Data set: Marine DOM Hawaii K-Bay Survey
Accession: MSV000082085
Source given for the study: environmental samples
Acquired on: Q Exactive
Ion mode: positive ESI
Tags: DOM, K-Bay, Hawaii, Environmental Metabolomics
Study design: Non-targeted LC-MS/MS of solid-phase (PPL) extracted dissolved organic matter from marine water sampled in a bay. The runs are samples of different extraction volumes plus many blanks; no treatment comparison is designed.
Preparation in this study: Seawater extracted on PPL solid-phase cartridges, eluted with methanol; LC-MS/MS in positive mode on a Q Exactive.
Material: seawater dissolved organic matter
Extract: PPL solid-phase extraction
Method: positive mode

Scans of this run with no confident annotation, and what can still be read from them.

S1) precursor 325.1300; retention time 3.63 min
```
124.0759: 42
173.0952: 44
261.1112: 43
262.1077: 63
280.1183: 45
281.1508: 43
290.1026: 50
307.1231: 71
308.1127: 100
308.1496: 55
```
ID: Reads as calcium adduct ion (CaC13H23N3O4+).

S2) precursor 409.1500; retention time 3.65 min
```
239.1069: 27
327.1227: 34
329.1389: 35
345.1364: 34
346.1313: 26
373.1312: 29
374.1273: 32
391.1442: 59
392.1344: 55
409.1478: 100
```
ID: Ion C20H25O9+, likely [M+H]+ of C20H24O9; structure open. A better scan would help confirm this.
Assigned peaks: 409.1478 C20H25O9+ (precursor); 329.1389 C19H21O5+ loss of CH4O4; 327.1227 C19H19O5+ loss of CH6O4; 239.1069 C16H15O2+

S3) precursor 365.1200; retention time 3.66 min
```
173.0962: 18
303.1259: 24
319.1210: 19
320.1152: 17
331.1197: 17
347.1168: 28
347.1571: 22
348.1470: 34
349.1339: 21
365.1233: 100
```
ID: Ion formula probably C16H22NaO8+. A better scan would help confirm this.

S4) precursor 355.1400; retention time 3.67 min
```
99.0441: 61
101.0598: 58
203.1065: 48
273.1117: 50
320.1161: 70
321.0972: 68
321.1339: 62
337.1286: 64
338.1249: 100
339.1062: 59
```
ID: Likely metal adduct ion.

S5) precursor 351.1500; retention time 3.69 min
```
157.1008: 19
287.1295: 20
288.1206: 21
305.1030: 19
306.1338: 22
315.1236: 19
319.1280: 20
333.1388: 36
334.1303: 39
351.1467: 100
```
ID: Losses from the precursor: H2O to 333.1388. Fragments with one fitting formula: 157.1008 C12H13+. No formula scored well. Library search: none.

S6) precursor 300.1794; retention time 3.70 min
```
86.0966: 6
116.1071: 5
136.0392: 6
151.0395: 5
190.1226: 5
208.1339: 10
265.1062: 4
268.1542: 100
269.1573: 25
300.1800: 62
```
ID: Ion formula probably C15H26NO5+. A better scan would help confirm this.
Assigned peaks: 300.1800 C15H26NO5+ (precursor); 268.1542 C14H22NO4+ loss of CH4O; 208.1339 C12H18NO2+ loss of C3H8O3; 190.1226 C12H16NO+; 151.0395 C8H7O3+; 136.0392 C7H6NO2+; 116.1071 C6H14NO+; 86.0966 C5H12N+

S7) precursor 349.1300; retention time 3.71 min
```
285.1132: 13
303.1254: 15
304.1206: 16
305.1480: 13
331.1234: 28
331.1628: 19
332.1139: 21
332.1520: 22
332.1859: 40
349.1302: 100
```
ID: Losses from the precursor: CH2O2 to 303.1254, CH2O2 + H2O to 285.1132. No formula scored well. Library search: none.

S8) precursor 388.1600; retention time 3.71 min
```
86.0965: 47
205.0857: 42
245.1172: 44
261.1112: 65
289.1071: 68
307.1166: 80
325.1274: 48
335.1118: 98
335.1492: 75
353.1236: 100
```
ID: Ion formula probably C17H26NO9+.
Assigned peaks: 353.1236 C17H21O8+ loss of H2O + NH3; 335.1118 C17H19O7+ loss of 2 H2O + NH3; 325.1274 C16H21O7+ loss of CH5NO2; 307.1166 C16H19O6+ loss of CH7NO3; 289.1071 C16H17O5+ loss of CH9NO4; 261.1112 C15H17O4+; 245.1172 C15H17O3+; 205.0857 C12H13O3+

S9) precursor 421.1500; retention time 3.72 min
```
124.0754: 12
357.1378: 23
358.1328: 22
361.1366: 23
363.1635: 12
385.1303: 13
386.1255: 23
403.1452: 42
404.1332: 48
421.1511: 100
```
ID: Losses from the precursor: 2 H2O to 385.1303. No formula scored well. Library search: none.

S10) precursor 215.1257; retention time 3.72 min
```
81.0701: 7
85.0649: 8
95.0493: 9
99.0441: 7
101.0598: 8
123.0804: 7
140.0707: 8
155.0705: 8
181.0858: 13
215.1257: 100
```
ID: No formula scored well. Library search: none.

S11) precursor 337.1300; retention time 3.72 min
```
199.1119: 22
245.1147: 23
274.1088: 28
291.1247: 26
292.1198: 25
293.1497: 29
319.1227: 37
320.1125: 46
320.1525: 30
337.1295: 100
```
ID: Reads as calcium adduct ion (CaC14H23N3O4+).

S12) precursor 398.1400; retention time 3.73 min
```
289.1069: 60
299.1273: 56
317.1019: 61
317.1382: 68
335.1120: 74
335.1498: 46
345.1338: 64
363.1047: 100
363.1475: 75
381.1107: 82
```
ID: Likely metal adduct ion.

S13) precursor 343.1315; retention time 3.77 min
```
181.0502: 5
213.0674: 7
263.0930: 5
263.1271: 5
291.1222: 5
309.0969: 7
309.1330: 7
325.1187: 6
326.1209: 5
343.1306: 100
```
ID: Reads as calcium adduct ion (CaC14H25NO6+).

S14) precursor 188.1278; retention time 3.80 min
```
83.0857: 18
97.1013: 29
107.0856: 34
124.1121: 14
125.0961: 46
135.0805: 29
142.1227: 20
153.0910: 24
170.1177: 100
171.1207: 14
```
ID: [M+H]+ of C9H17NO3; best candidate, uncertain: 9-amino-9-oxononanoic acid, NC(=O)CCCCCCCC(=O)O. Class: Fatty Acyls.
Structure candidates for C9H17NO3 [M+H]+, most likely first: 0.52 9-amino-9-oxononanoic acid, NC(=O)CCCCCCCC(=O)O; 0.07 8-amino-7-oxononanoic acid, CC(N)C(=O)CCCCCC(=O)O; 0.05 8-amino-2-methyl-8-oxooctanoic acid, CC(CCCCCC(N)=O)C(=O)O; 0.36 none of these
Assigned peaks: 170.1177 C9H16NO2+ loss of H2O; 153.0910 C9H13O2+ loss of H2O + NH3; 142.1227 C8H16NO+ loss of CH2O2; 135.0805 C9H11O+ loss of 2 H2O + NH3; 125.0961 C8H13O+ loss of CH5NO2; 124.1121 C8H14N+ loss of CH2O2 + H2O; 107.0856 C8H11+ loss of CH7NO3; 97.1013 C7H13+ loss of C2H5NO3; 83.0857 C6H11+

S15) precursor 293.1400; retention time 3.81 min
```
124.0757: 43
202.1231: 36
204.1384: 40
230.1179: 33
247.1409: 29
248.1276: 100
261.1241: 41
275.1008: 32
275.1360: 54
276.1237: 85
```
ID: Reads as calcium adduct ion (CaC13H23N3O2+).
